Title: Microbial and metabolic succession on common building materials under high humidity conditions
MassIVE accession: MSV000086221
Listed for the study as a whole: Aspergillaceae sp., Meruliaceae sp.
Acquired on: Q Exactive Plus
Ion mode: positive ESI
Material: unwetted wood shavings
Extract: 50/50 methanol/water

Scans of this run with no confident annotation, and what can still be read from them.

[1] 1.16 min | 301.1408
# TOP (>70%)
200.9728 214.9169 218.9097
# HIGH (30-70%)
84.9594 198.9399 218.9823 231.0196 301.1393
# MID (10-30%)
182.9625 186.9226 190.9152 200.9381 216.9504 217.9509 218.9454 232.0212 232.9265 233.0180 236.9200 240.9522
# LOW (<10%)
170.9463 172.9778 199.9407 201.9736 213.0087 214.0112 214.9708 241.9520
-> Ion formula C16H22NaO4+; adduct and structure open. Another ion of the same compound would help confirm this. Some main peaks are unassigned, so the spectrum may be mixed.

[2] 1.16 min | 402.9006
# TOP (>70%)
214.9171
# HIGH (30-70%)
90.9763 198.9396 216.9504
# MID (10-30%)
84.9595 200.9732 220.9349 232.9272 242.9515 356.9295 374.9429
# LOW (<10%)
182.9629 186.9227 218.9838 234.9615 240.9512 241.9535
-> Likely inorganic or metal-containing ion. Estimated probability 0.80.

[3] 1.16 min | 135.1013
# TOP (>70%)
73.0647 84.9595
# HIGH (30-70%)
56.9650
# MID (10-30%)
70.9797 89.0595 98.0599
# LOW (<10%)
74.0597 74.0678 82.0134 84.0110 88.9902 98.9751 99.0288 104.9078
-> [M+H]+ of C6H14O3; best candidate, uncertain: 2-(2-Ethoxyethoxy)ethanol, CCOCCOCCO. Some main peaks are unassigned, so the spectrum may be mixed.

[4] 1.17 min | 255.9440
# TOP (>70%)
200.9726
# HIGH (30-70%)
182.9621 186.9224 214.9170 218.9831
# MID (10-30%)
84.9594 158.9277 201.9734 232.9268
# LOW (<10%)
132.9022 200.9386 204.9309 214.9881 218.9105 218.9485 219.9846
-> Likely inorganic or metal-containing ion. Estimated probability 0.80.

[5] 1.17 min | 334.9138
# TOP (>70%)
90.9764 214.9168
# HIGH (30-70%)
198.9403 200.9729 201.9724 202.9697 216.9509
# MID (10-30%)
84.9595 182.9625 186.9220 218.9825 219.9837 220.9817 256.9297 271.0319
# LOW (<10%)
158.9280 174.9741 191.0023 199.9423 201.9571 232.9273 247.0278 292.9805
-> Likely inorganic or metal-containing ion. Estimated probability 0.80.

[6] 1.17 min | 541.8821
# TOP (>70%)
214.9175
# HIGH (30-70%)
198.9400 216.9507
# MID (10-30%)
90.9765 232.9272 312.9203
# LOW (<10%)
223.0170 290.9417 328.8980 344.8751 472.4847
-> Likely inorganic or metal-containing ion. Estimated probability 0.65.

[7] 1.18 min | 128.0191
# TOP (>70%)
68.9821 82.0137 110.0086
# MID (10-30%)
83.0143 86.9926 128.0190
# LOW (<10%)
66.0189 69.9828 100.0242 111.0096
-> Reads as magnesium adduct ion (MgC3H6NO3+). Estimated probability 0.56.

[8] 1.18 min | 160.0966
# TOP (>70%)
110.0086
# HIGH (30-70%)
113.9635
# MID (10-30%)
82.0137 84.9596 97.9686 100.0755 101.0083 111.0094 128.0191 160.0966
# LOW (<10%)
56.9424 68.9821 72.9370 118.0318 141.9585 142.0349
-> Tentative composition C7H14NO3+. Some main peaks are unassigned, so the spectrum may be mixed.

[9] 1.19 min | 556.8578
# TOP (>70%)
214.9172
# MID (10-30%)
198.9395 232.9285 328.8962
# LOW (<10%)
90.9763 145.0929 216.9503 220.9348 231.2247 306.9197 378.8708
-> Likely inorganic or metal-containing ion. Estimated probability 0.80.

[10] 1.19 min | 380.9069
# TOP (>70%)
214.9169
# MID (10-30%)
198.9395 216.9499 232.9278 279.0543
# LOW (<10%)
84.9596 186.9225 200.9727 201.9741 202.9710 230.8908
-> Likely inorganic or metal-containing ion. Estimated probability 0.80.

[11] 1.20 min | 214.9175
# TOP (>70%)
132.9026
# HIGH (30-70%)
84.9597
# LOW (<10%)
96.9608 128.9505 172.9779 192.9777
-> Likely inorganic or metal-containing ion. Estimated probability 0.80.

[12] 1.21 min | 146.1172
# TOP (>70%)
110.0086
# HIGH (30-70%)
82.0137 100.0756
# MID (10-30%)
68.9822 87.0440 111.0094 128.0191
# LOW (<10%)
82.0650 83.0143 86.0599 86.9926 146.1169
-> Tentative composition C7H16NO2+. Some main peaks are unassigned, so the spectrum may be mixed.

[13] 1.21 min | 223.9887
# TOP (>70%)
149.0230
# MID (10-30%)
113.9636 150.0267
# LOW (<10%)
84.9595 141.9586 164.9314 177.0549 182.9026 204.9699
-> Likely inorganic or metal-containing ion. Estimated probability 0.80.

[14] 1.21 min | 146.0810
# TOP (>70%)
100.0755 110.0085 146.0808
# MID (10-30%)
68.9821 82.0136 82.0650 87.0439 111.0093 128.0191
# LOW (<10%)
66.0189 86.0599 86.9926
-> Tentative composition C6H12NO3+.

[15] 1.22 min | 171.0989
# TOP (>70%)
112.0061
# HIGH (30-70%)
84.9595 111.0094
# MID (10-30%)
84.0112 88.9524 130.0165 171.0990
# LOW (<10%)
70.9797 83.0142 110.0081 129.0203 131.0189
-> Ion formula C7H16NaO3+; adduct and structure open. Another ion of the same compound would help confirm this. Some main peaks are unassigned, so the spectrum may be mixed.

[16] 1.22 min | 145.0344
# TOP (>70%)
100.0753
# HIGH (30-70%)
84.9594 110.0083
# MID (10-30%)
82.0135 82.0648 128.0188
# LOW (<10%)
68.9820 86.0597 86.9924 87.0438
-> Unknown.

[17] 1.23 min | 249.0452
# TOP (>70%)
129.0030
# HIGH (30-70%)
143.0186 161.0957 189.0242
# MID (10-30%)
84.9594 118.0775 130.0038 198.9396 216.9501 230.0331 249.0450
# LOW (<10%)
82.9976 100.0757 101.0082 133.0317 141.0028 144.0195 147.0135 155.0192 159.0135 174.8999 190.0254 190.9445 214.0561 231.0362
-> Losses from the precursor: C2H4O2 to 189.0242.

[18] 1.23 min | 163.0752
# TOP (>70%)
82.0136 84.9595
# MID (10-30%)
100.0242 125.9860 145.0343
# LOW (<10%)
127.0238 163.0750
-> Tentative composition C10H11O2+. This scan alone may not settle the call. Some main peaks are unassigned, so the spectrum may be mixed.

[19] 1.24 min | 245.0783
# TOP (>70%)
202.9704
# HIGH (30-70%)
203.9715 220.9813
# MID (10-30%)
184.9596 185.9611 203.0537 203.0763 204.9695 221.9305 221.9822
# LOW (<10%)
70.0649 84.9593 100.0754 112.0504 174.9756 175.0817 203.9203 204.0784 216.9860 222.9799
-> Ion formula C12H14NaO4+; adduct and structure open. Another ion of the same compound would help confirm this. Some main peaks are unassigned, so the spectrum may be mixed.
